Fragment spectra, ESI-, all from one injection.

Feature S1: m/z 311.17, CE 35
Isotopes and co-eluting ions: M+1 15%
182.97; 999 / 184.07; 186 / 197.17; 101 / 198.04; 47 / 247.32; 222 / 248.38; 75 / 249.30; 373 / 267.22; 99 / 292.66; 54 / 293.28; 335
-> Best ion formula, uncertain: C17H27O3S-. This spectrum alone may not be enough to confirm it. Retention 5520 s.

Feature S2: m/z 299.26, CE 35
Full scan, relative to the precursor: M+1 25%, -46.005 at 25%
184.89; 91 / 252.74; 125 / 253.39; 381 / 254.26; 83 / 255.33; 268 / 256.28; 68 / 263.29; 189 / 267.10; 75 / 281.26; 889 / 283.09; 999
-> Best ion formula, uncertain: C18H35O3-. This spectrum alone may not be enough to confirm it. Retention 5523 s.

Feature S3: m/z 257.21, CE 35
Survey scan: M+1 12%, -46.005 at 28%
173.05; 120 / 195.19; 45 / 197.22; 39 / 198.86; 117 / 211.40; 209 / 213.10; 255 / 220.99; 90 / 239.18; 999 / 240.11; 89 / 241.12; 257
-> Best ion formula, uncertain: C15H29O3-. This spectrum alone may not be enough to confirm it. Retention 5526 s.

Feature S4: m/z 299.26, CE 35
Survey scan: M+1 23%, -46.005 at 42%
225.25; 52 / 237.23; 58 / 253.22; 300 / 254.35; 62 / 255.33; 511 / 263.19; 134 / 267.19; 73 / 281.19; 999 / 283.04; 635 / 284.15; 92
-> Best ion formula, uncertain: C18H35O3-. This spectrum alone may not be enough to confirm it. Retention 5528 s.

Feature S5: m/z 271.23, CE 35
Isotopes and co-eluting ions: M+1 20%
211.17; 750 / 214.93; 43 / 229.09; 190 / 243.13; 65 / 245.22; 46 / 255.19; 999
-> Best ion formula, uncertain: C16H31O3-. This spectrum alone may not be enough to confirm it. Retention 5534 s.

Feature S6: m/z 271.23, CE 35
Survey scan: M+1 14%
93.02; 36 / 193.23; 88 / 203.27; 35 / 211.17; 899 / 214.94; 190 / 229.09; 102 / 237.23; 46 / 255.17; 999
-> Best ion formula, uncertain: C16H31O3-. This spectrum alone may not be enough to confirm it. Retention 5538 s.

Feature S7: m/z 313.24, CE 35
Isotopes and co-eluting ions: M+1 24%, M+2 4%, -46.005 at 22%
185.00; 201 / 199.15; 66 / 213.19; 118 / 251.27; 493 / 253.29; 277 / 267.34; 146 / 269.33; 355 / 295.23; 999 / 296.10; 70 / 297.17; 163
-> Best ion formula, uncertain: C18H33O4-. This spectrum alone may not be enough to confirm it. Retention 5540 s.

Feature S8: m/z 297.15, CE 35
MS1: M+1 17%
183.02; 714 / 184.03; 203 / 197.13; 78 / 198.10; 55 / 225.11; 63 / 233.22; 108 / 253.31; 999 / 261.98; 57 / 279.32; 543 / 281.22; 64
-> Best ion formula, uncertain: C16H25O3S-. This spectrum alone may not be enough to confirm it. Retention 5545 s.

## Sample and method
Acquired on: LTQ-FT (Thermo Fisher Scientific)
Run details: blank or medium control
Data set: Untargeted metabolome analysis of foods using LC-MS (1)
